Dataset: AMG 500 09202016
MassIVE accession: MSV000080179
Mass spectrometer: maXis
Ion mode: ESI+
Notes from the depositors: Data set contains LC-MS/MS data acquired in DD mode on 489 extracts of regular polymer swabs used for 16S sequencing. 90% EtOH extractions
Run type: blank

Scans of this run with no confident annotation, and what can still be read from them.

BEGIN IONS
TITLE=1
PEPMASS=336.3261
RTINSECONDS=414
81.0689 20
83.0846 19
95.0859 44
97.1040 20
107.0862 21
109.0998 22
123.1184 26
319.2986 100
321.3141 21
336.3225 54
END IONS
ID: Tentative formulas, best first: C22H42NO+ (51% of fragment height). If right, neutral C22H41NO, [M+H]+. Under C22H42NO+: main product ions: 319.2986 C22H39O+, 107.0862 C8H11+, 95.0859 C7H11+, 83.0846 C6H11+, 81.0689 C6H9+. Neutral losses: NH3 to 319.2986.

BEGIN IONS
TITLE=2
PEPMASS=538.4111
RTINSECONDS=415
124.1115 8 C8H14N+
162.1293 11
163.1092 11
181.1209 11 C11H17O2+
190.1226 12 C12H16NO+
208.1322 13 C12H18NO2+
236.1280 35 C13H18NO3+
237.1294 8
254.1385 100 C13H20NO4+
255.1413 21
END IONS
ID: Ion formula probably C31H56NO6+.

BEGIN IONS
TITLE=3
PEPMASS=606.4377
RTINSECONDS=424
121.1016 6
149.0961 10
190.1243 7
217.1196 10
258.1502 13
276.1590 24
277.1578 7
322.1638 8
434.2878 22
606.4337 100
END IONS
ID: Unknown.

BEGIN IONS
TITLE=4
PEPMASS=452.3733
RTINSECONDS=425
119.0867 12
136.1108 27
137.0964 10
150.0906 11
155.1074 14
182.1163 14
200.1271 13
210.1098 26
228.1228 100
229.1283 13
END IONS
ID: Unknown.

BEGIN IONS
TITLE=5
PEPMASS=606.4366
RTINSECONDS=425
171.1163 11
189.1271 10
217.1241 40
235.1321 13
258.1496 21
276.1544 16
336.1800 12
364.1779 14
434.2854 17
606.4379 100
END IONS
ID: Unknown.

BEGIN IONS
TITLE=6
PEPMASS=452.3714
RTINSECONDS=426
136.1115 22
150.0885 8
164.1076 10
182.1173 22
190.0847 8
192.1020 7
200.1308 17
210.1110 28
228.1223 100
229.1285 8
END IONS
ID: Tentative formulas, best first: C27H50NO4+ (68% of fragment height).

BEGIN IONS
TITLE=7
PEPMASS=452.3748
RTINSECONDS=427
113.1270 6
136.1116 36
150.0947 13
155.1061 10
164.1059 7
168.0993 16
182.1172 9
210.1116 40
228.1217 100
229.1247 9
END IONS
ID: Tentative formulas, best first: C27H50NO4+ (57% of fragment height). Under C27H50NO4+: main product ions: 228.1217 C11H18NO4+, 210.1116 C11H16NO3+, 182.1172 C10H16NO2+, 164.1059 C10H14NO+, 155.1061 C9H15O2+, 136.1116 C9H14N+.

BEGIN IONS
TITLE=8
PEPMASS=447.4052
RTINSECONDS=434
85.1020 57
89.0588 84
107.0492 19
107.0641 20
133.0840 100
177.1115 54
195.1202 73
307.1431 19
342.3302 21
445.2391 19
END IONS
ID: Ion formula probably C26H55O5+. Some main peaks are unassigned, so the spectrum may be mixed.

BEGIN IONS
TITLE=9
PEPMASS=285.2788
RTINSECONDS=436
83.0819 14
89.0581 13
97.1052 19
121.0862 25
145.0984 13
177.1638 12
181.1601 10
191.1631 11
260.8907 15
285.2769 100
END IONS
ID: Ion formula probably C18H37O2+.

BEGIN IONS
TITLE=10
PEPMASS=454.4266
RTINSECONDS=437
85.1028 21
138.1282 32 C9H16N+
184.1321 63 C10H18NO2+
185.1370 30
268.3003 11 C18H38N+
270.3156 37 C18H40N+
413.2638 22
436.4134 100 C28H54NO2+
437.4158 39
454.4262 27 C28H56NO3+ precursor
END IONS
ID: [M+H]+ of C28H55NO3; a weak lead is 10-(octadecylamino)-10-oxodecanoic acid, CCCCCCCCCCCCCCCCCCNC(=O)CCCCCCCCC(=O)O or something close to it.
Chance of each structure for C28H55NO3 [M+H]+: 0.63 10-(octadecylamino)-10-oxodecanoic acid, CCCCCCCCCCCCCCCCCCNC(=O)CCCCCCCCC(=O)O; 0.37 something else

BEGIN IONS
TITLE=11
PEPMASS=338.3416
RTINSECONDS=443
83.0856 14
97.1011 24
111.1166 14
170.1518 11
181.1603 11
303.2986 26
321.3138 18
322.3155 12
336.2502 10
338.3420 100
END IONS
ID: The ion is C22H44NO+.

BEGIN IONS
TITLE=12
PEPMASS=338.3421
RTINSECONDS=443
83.0855 11 C6H11+
97.1016 10 C7H13+
109.1014 6 C8H13+
111.1153 6
114.0901 8 C6H12NO+
135.1172 7 C10H15+
303.3042 15 C22H39+
321.3160 27 C22H41O+
322.3198 7
338.3407 100 C22H44NO+ precursor
END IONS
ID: Tentatively the lipid FA 22:1 amide (C22H43NO, [M+H]+).

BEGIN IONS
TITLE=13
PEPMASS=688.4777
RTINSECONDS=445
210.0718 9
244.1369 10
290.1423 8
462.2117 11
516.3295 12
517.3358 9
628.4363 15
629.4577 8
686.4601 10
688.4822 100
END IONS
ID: No confident match or formula.

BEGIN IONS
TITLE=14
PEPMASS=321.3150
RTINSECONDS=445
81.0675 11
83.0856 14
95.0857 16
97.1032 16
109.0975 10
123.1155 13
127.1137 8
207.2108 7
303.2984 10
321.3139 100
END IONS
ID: The ion is C22H41O+. This scan alone may not settle the call.

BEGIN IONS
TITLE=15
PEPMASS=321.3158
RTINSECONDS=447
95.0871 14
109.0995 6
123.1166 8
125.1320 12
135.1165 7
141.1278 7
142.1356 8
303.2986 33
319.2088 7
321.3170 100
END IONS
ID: The ion is C22H41O+. This scan alone may not settle the call.

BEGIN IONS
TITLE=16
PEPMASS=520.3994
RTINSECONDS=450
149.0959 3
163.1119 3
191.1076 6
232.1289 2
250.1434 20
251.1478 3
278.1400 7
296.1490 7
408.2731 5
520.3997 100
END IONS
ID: Ion formula probably C28H58NO5S+. This scan alone may not settle the call.

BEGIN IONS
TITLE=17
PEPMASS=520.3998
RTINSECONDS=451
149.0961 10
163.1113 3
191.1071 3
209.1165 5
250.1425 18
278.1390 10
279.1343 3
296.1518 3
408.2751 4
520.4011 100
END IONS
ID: Ion formula probably C28H58NO5S+. This scan alone may not settle the call.

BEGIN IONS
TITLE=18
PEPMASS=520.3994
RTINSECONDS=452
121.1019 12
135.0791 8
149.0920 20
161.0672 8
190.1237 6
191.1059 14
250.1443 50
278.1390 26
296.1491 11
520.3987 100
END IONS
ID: Ion formula probably C28H58NO5S+. This scan alone may not settle the call.

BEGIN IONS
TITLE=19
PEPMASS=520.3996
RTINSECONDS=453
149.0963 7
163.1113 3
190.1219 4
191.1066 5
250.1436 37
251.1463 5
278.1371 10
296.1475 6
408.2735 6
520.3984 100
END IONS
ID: Ion formula probably C28H58NO5S+. This scan alone may not settle the call.

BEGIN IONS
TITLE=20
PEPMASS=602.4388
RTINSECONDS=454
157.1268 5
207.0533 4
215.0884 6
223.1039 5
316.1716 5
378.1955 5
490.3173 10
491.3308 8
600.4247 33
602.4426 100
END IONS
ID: Ion formula probably C34H61NNaO6+.

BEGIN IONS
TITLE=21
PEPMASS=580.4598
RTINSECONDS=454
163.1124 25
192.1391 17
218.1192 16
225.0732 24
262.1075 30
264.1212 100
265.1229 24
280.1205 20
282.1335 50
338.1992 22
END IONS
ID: No annotation.

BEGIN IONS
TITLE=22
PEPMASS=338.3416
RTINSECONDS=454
83.0847 13 C6H11+
111.1159 9 C8H15+
135.1162 10 C10H15+
137.1335 7
226.2147 7 C14H28NO+
240.2325 8 C15H30NO+
303.3024 24 C22H39+
321.3131 27 C22H41O+
322.3177 9
338.3412 100 C22H44NO+ precursor
END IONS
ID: Tentatively the lipid FA 22:1 amide (C22H43NO, [M+H]+).

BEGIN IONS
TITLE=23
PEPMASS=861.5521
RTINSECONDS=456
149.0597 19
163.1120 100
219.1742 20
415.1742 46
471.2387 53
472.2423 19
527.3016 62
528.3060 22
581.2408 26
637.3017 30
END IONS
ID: No confident match or formula.

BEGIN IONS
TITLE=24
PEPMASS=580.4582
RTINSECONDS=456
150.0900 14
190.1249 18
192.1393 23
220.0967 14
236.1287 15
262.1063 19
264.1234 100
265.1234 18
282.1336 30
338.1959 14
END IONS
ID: Unassigned.

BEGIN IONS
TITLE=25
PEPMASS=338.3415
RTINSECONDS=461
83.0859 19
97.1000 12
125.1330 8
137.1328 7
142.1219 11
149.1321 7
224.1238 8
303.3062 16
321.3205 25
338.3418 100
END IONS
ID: The ion is C22H44NO+.

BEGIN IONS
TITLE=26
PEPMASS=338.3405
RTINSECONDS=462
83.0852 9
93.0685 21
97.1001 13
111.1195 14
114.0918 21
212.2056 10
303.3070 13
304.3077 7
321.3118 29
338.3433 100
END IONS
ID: The ion is C22H44NO+.

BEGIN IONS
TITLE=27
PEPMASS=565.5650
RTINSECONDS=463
182.1501 4
281.2932 17 C18H37N2+
282.2781 100 C18H36NO+
283.2842 11
299.3040 30 C18H39N2O+
309.3257 11 C20H41N2+
310.3112 70 C20H40NO+
311.3164 14
327.3346 13 C20H43N2O+
565.5665 50 C36H73N2O2+ precursor
END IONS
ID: [M+H]+ of C36H72N2O2; probably N-[2-(hexadecanoylamino)ethyl]octadecanamide, CCCCCCCCCCCCCCCCCC(=O)NCCNC(=O)CCCCCCCCCCCCCCC or a near isomer.
Chance of each structure for C36H72N2O2 [M+H]+: 0.72 N-[2-(hexadecanoylamino)ethyl]octadecanamide, CCCCCCCCCCCCCCCCCC(=O)NCCNC(=O)CCCCCCCCCCCCCCC; 0.28 something else

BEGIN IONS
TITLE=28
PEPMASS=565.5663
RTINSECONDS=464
281.2963 38 C18H37N2+
282.2803 100 C18H36NO+
283.2794 12
299.3040 30 C18H39N2O+
309.3262 29 C20H41N2+
310.3071 60
311.3140 16
327.3357 28 C20H43N2O+
547.5565 6 C36H71N2O+
565.5668 79 C36H73N2O2+ precursor
END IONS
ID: [M+H]+ of C36H72N2O2; probably N-[2-(hexadecanoylamino)ethyl]octadecanamide, CCCCCCCCCCCCCCCCCC(=O)NCCNC(=O)CCCCCCCCCCCCCCC or a near isomer. Likely class: Fatty Acyls. This scan alone may not settle the call.
Chance of each structure for C36H72N2O2 [M+H]+: 0.73 N-[2-(hexadecanoylamino)ethyl]octadecanamide, CCCCCCCCCCCCCCCCCC(=O)NCCNC(=O)CCCCCCCCCCCCCCC; 0.27 something else

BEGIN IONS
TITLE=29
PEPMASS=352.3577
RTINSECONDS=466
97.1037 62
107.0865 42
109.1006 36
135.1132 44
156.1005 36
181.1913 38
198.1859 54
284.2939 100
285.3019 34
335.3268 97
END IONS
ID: Neutral losses: C5H8 to 284.2939.

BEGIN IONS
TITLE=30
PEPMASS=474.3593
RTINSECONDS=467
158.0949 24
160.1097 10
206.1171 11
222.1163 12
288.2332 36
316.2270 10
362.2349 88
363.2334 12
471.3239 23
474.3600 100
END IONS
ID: Ion formula probably C29H48NO4+. This scan alone may not settle the call.

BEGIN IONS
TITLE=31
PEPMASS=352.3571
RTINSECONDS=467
83.0860 24 C6H11+
97.1007 29 C7H13+
109.1008 23 C8H13+
125.1323 23 C9H17+
135.1157 27 C10H15+
212.2020 33 C13H26NO+
213.2059 21
269.2720 18
335.3294 56 C23H43O+
352.3572 100 C23H46NO+ precursor
END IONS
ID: Ion formula probably C23H46NO+.

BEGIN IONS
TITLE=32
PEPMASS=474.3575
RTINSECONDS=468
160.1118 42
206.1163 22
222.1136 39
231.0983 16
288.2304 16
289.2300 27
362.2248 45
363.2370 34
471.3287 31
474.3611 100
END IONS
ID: No confident match or formula.

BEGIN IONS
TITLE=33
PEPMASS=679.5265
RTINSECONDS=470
223.1441 24
251.1386 20 C16H20NaO+
279.1331 64
335.1979 27
353.2065 25 C21H30NaO3+
391.2572 39
465.3316 100 C29H46NaO3+
466.3340 23
521.3959 33 C33H54NaO3+
679.5312 77 C42H72NaO5+ precursor
END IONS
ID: Likely formula C42H72O5 ([M+Na]+, ion C42H72NaO5+). Likely class: Steroids and steroid derivatives. This ion alone may not settle the call.

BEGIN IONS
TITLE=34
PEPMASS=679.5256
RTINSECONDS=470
206.1164 18
279.1328 37
335.1952 24
353.2056 17
391.2619 55 C25H36NaO2+
392.2669 16
465.3341 100 C29H46NaO3+
466.3309 24
521.3953 59 C33H54NaO3+
679.5266 63 C42H72NaO5+ precursor
END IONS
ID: Likely formula C42H72O5 ([M+Na]+, ion C42H72NaO5+). This ion alone may not settle the call.
